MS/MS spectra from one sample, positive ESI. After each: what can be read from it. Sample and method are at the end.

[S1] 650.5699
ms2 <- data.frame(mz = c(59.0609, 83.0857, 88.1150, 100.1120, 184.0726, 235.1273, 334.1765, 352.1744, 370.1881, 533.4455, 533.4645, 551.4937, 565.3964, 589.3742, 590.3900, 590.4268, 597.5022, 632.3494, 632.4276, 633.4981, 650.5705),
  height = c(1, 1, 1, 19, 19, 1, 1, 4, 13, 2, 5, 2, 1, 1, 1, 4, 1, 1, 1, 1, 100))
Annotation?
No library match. Formula: undetermined. Low-mass fragments fit 100.1120 C6H14N+, 83.0857 C6H11+, 59.0609 C2H7N2+. Observed at 2.8 min.

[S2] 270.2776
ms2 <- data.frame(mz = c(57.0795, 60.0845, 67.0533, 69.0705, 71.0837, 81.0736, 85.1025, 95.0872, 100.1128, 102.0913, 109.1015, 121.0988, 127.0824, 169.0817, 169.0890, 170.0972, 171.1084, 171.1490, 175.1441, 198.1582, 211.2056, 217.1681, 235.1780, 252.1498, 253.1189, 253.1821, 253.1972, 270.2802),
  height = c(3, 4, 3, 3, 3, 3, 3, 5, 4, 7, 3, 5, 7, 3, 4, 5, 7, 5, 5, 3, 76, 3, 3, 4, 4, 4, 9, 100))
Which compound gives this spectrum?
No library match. Formula: undetermined. Observed at 0.8 min.

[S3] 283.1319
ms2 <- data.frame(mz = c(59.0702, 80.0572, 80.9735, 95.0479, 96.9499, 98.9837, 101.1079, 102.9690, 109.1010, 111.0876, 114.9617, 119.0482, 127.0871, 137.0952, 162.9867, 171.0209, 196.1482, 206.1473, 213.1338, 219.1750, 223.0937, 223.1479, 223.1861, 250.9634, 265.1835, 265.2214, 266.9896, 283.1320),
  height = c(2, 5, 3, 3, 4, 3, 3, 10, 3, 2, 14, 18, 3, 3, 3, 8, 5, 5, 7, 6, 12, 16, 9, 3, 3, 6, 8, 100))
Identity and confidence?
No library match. Formula: undetermined. Low-mass fragments fit 127.0871 C6H11N2O+, 109.1010 C8H13+, 101.1079 C5H13N2+. Observed at 0.5 min.

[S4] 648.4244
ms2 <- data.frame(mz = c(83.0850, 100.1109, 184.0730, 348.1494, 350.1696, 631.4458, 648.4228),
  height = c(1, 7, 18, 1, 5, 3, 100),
  annotation = c("C6H11+", NA, "C5H15NO4P+", NA, NA, NA, "precursor"))
Which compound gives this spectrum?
Tentatively the lipid PS 27:0 (C33H64NO10P, [M+H-H2O]+). (p = 0.61). Observed at 2.7 min.

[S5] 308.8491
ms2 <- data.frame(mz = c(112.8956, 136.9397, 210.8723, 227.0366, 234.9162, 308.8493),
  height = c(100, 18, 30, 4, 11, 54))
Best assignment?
Likely inorganic or metal-containing ion. (p = 0.80). Observed at 0.4 min.

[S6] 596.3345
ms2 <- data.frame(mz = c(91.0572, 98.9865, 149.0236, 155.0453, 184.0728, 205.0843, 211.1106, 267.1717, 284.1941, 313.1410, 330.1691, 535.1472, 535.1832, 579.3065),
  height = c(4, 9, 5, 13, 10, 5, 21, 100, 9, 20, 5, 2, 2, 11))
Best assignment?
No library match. Formula: undetermined. Precursor loses NH3 to 579.3065. Low-mass fragments fit 155.0453 C6H7N2O3+. Observed at 1.1 min.

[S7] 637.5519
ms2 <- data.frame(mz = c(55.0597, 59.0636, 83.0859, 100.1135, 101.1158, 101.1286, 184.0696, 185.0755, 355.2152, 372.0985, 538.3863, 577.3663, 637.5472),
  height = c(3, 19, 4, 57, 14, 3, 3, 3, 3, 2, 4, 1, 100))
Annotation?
Ion formula probably C38H73N2O5+. Observed at 2.9 min.

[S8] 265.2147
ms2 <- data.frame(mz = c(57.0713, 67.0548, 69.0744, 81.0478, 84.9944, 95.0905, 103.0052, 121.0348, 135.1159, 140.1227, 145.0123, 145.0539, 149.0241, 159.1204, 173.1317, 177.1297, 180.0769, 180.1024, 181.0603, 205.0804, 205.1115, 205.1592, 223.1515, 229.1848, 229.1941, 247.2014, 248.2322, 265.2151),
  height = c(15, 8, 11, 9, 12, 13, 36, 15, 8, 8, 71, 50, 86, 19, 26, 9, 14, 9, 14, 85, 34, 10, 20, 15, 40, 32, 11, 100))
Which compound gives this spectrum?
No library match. Formula: undetermined. Precursor loses 2 H2O to 229.1941. Observed at 1.0 min.

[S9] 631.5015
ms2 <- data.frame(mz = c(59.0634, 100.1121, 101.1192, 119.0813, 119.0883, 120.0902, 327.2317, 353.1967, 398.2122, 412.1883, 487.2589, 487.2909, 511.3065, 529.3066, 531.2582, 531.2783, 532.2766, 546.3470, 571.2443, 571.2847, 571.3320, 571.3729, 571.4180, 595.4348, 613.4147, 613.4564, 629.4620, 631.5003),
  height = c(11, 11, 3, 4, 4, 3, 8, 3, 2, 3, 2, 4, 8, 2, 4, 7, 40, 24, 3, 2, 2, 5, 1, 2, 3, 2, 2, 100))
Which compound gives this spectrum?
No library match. Formula: undetermined. Low-mass fragments fit 119.0813 C4H11N2O2+, 100.1121 C6H14N+. Observed at 2.6 min.

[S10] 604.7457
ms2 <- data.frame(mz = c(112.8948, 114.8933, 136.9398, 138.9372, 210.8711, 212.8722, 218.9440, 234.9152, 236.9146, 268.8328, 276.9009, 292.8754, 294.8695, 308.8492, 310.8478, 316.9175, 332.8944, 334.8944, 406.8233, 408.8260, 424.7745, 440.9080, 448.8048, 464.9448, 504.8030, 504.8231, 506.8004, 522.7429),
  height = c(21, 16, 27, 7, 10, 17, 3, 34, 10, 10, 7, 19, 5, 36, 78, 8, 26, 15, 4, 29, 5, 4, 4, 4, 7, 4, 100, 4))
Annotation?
Likely inorganic or metal-containing ion. (p = 0.80). Observed at 0.4 min.

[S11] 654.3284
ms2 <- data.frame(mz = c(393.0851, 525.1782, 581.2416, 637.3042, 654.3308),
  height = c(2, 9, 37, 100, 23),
  annotation = c(NA, "C25H35O8P2+", "C29H43O8P2+", "C33H51O8P2+", "precursor"))
Best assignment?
C33H54NO8P2+; most likely C33H50O8P2 as [M+NH4]+. No structure assigned. (p = 0.75). Observed at 2.6 min.
Candidates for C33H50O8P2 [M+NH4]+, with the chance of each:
CC(C)(C)c1ccc(OP2(=O)OCC3(CO2)COP(=O)(Oc2ccc(C(C)(C)C)cc2C(C)(C)C)OC3)c(C(C)(C)C)c1: 0.38
not listed: 0.62

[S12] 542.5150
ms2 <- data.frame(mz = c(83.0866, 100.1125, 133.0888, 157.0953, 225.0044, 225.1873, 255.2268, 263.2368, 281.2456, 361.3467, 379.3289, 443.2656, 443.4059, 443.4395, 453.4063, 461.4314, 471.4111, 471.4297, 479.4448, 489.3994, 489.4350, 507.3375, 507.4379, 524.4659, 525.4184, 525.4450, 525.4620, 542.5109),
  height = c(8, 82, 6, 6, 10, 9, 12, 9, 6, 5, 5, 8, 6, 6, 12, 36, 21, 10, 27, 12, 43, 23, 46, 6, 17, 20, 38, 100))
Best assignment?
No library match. Formula: undetermined. Low-mass fragments fit 100.1125 C6H14N+, 83.0866 C6H11+. Observed at 3.0 min.

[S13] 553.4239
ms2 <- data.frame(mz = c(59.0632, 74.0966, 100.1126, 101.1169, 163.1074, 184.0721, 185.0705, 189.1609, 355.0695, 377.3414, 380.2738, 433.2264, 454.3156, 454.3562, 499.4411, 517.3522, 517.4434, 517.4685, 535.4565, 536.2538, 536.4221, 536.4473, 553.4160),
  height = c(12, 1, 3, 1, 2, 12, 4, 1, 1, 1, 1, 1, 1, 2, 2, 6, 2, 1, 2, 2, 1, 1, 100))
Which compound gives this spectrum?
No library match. Formula: undetermined. Low-mass fragments fit 163.1074 C6H15N2O3+, 100.1126 C6H14N+. Observed at 3.0 min.

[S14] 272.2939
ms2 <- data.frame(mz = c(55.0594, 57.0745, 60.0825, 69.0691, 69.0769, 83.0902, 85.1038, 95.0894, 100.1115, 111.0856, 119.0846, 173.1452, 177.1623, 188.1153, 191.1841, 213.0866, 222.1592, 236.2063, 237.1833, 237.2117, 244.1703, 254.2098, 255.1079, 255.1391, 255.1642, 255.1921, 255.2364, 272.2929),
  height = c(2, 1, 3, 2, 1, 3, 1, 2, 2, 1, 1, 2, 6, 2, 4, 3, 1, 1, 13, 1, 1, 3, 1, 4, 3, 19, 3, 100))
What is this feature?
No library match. Formula: undetermined. Low-mass fragments fit 100.1115 C6H14N+, 69.0691 C5H9+. Observed at 0.8 min.

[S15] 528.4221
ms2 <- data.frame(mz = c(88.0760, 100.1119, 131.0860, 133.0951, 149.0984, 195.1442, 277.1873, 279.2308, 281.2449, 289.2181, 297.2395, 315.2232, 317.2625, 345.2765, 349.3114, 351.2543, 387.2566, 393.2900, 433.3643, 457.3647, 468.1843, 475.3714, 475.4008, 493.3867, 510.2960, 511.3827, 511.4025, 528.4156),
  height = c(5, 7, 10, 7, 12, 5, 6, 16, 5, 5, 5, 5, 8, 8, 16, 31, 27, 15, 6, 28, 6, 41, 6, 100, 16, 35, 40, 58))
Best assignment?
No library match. Formula: undetermined. Precursor loses H2O + NH3 to 493.3867. Low-mass fragments fit 131.0860 C10H11+, 100.1119 C6H14N+, 88.0760 C4H10NO+. Observed at 1.0 min.

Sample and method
Run type: pooled QC
Method: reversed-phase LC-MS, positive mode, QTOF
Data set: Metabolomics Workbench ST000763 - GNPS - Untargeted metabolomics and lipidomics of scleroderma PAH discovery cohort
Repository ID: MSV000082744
